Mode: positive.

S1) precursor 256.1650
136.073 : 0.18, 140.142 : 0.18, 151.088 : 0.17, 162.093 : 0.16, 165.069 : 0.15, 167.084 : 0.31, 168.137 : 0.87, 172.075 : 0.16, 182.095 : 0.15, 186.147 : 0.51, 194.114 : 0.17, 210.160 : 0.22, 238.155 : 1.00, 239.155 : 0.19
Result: Tentative composition C12H22N3O3+. Much of the strong signal is not assigned to this ion. Retention 3.3 min.

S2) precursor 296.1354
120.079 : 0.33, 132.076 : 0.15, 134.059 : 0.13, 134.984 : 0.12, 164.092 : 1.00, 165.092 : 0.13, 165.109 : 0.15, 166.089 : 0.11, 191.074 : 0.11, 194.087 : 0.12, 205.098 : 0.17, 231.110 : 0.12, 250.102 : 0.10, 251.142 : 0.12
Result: C12H18N5O4+; most likely C12H17N5O4 as [M+H]+. No structure assigned. A better scan would help confirm this. Retention 1.1 min.
Fragment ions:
  m/z 132.076 C4H10N3O2+
  m/z 134.059 C8H8NO+
  m/z 164.092 C7H10N5+
  m/z 205.098 C11H13N2O2+ (loss of CH5N3O2)
  m/z 231.110 C11H13N5O+•
Chance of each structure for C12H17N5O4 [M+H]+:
  N6,N6-Dimethyladenosine, CN(C)c1ncnc2c1ncn2C1OC(CO)C(O)C1O: 0.20
  none of these: 0.80

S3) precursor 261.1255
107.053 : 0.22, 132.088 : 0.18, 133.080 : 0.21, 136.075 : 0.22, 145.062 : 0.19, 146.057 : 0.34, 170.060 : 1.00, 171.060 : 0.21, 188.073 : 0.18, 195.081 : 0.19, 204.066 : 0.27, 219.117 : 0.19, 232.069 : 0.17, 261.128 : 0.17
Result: Formula: undetermined. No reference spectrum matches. Retention 1.7 min.

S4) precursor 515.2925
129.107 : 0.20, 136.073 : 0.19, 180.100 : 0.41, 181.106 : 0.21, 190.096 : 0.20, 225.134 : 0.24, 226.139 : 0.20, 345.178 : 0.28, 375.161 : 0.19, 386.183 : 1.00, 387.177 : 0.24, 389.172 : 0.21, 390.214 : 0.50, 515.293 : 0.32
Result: Formula: undetermined. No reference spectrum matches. Retention 4.5 min.

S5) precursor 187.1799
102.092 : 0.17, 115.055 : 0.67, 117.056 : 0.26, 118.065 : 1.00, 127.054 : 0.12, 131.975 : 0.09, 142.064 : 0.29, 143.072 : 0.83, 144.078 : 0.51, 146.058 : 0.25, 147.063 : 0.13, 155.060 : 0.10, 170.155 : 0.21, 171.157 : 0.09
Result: Formula: undetermined. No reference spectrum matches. Retention 1.0 min.

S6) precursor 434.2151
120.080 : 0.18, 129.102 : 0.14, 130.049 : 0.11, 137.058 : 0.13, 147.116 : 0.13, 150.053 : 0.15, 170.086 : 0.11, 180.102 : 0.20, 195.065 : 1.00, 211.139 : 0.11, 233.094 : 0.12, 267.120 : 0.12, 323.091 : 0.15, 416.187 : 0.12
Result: Tentative composition C23H32NO7+. A better scan would help confirm this. Retention 3.9 min.

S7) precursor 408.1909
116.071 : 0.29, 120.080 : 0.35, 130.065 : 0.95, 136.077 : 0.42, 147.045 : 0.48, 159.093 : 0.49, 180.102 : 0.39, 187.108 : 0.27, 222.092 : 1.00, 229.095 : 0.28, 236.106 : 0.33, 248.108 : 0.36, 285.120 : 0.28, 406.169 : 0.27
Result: Low-mass fragments fit 130.065 C9H8N+, 120.080 C8H10N+. Formula: undetermined. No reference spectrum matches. Retention 4.4 min.

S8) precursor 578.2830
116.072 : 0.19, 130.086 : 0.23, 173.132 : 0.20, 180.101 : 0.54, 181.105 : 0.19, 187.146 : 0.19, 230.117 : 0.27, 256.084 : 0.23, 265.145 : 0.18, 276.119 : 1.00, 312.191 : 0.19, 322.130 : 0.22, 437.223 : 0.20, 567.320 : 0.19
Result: Low-mass fragments fit 173.132 C13H17+, 130.086 C6H12NO2+. Formula: undetermined. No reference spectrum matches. Retention 4.2 min.

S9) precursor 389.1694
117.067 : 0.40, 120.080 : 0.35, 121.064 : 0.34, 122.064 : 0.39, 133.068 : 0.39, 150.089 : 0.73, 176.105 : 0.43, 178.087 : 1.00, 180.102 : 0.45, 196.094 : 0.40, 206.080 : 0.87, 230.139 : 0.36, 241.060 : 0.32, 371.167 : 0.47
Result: Low-mass fragments fit 120.080 C8H10N+. Formula: undetermined. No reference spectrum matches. Retention 4.3 min.

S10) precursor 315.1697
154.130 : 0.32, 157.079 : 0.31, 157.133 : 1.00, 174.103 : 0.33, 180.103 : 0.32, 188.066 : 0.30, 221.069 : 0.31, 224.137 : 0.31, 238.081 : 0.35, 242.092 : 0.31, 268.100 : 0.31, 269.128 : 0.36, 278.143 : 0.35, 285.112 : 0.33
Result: Tentative composition C18H23N2O3+. Much of the strong signal is not assigned to this ion. Retention 3.6 min.

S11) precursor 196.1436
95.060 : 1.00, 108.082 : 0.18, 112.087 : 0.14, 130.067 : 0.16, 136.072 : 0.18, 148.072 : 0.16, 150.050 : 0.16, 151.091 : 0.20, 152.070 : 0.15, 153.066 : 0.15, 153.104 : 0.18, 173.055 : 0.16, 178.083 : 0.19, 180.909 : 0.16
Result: Tentative composition C10H18N3O+. A better scan would help confirm this. Much of the strong signal is not assigned to this ion. Retention 0.7 min.

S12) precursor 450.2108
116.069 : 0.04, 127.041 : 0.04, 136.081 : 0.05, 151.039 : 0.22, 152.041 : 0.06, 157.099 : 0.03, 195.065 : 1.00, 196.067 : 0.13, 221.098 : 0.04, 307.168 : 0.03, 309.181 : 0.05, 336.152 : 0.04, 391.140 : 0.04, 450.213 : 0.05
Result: C23H32NO8+; most likely C23H32NO8 as [M]+. No structure assigned. Retention 2.9 min.
Fragment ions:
  m/z 151.039 C8H7O3+
  m/z 195.065 C10H11O4+
  m/z 391.140 C20H23O8+ (loss of C3H9N)
  m/z 450.213 C23H32NO8+ precursor
Chance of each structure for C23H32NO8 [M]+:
  COc1cc(C(O)C(CO)Oc2ccc(C(=O)OCC[N+](C)(C)C)cc2OC)ccc1O (in silico): 0.20
  none of these: 0.80

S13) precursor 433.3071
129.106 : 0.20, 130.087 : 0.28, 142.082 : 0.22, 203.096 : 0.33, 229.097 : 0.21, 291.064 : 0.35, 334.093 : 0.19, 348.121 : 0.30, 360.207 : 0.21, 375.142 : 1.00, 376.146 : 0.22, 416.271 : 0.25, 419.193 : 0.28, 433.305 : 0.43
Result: Low-mass fragments fit 130.087 C6H12NO2+. Formula: undetermined. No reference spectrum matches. Retention 3.6 min.

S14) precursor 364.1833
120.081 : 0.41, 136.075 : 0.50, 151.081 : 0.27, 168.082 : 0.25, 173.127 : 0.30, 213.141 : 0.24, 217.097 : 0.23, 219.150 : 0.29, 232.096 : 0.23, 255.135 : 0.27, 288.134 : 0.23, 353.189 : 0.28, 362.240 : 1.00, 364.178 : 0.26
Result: Low-mass fragments fit 120.081 C8H10N+. Formula: undetermined. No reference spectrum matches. Retention 3.1 min.

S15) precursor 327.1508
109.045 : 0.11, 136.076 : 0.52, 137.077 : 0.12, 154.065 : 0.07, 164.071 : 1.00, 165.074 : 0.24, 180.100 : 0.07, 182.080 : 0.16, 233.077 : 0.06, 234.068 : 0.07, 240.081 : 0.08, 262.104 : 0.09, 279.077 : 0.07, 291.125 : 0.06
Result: Low-mass fragments fit 136.076 C8H10NO+. Formula: undetermined. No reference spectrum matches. Retention 4.2 min.

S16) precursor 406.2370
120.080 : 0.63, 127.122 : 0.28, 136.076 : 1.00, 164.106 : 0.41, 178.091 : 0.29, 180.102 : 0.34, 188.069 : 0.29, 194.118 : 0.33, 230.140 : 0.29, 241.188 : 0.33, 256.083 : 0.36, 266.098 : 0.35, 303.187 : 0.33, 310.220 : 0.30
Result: Low-mass fragments fit 136.076 C8H10NO+, 127.122 C7H15N2+, 120.080 C8H10N+. Formula: undetermined. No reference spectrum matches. Retention 4.0 min.

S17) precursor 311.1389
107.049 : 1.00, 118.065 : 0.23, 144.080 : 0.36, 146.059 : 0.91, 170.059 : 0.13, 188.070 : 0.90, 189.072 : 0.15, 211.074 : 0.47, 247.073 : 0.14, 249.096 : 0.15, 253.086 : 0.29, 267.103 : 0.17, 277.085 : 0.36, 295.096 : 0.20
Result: C18H19N2O3+; most likely C18H18N2O3 as [M+H]+. No structure assigned. Retention 4.3 min.
Fragment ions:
  m/z 107.049 C7H7O+
  m/z 118.065 C8H8N+
  m/z 144.080 C10H10N+
  m/z 146.059 C9H8NO+
  m/z 170.059 C11H8NO+
  m/z 188.070 C11H10NO2+
  m/z 211.074 C14H11O2+
  m/z 247.073 C17H11O2+ (loss of CH8N2O)
  m/z 253.086 C16H13O3+ (loss of C2H6N2)
Chance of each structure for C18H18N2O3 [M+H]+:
  O=C(O)C(Cc1c[nH]c2ccccc12)NCc1ccc(O)cc1: 0.08
  O=C(O)C(Cc1c[nH]c2ccccc12)NCc1ccccc1O: 0.08
  none of these: 0.84

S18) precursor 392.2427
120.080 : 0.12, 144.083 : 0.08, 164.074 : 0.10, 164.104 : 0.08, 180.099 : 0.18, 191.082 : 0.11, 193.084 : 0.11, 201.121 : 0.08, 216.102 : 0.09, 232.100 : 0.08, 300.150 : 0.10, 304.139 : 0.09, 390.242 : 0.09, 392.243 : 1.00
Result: Tentative composition C22H34NO5+. Retention 4.1 min.

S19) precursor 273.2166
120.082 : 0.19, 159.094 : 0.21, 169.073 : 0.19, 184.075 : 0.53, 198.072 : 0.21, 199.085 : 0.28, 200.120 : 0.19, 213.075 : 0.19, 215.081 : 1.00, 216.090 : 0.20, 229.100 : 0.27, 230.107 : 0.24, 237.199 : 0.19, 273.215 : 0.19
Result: Formula: undetermined. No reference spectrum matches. Retention 3.2 min.

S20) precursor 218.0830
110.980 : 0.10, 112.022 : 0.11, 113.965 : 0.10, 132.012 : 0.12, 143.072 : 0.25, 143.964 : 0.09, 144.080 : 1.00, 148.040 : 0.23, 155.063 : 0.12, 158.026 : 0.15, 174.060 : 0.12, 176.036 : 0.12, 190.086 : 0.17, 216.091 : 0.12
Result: Tentative composition C9H16NO3S+. A better scan would help confirm this. Retention 2.1 min.

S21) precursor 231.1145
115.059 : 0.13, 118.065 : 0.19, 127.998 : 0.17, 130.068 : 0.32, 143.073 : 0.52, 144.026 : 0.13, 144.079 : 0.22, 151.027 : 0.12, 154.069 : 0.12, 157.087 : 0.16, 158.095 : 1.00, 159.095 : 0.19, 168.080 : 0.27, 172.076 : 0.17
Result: Low-mass fragments fit 118.065 C8H8N+. Formula: undetermined. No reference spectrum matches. Retention 2.1 min.

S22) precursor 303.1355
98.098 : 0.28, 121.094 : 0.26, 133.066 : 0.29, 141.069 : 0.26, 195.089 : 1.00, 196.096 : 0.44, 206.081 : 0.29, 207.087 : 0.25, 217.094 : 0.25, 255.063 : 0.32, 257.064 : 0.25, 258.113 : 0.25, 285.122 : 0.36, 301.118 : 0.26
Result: Precursor loses CH3NO to 258.113. Low-mass fragments fit 141.069 C11H9+. Formula: undetermined. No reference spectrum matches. Retention 2.7 min.

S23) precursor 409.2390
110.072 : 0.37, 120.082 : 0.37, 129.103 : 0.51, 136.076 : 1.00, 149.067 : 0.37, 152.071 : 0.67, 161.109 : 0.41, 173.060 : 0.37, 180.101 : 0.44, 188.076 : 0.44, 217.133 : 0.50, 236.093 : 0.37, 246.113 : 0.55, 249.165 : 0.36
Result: Low-mass fragments fit 152.071 C8H10NO2+, 136.076 C8H10NO+. Formula: undetermined. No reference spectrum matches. Retention 4.1 min.

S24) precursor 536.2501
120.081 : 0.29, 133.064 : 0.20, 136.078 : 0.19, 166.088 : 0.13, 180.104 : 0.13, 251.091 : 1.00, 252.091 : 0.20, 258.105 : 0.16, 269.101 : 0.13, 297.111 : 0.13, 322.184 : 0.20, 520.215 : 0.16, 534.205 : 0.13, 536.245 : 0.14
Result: Low-mass fragments fit 120.081 C8H10N+. Formula: undetermined. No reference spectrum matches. Retention 4.0 min.

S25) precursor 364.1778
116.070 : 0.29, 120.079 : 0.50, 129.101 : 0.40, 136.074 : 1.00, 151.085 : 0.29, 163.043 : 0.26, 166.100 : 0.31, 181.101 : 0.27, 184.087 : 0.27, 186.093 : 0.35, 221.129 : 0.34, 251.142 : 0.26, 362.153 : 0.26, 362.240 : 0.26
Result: Low-mass fragments fit 116.070 C5H10NO2+. Formula: undetermined. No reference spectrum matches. Retention 3.1 min.

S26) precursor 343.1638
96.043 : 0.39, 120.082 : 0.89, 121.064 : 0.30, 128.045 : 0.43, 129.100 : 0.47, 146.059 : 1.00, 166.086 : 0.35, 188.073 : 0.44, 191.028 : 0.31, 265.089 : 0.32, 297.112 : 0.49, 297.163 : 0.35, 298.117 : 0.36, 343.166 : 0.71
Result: Tentative composition C19H23N2O4+. A better scan would help confirm this. Retention 3.5 min.

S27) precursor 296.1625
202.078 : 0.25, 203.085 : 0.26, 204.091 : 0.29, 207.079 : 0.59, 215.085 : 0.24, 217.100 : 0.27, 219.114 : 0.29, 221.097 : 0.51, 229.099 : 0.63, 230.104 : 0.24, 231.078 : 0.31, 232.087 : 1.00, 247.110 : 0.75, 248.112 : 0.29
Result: C19H22NO2+; most likely C19H21NO2 as [M+H]+. No structure assigned. Retention 3.8 min.

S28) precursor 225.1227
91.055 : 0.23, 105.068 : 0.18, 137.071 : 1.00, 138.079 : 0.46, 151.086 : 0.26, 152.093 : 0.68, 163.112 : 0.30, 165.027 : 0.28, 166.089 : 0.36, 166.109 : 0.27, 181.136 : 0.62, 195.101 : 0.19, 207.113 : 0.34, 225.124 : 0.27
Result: C11H17N2O3+; most likely C11H16N2O3 as [M+H]+. No structure assigned. Much of the strong signal is not assigned to this ion. Retention 3.7 min.

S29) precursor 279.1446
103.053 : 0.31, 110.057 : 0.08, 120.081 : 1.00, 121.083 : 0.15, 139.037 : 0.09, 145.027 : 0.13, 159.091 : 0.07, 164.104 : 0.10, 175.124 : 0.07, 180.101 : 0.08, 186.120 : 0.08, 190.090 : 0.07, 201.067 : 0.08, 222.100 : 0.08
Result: Low-mass fragments fit 159.091 C10H11N2+, 120.081 C8H10N+. Formula: undetermined. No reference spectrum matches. Retention 3.0 min.

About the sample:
Listed for the study as a whole: Homo sapiens, Rattus norvegicus
Mass spectrometer: maXis
Preparation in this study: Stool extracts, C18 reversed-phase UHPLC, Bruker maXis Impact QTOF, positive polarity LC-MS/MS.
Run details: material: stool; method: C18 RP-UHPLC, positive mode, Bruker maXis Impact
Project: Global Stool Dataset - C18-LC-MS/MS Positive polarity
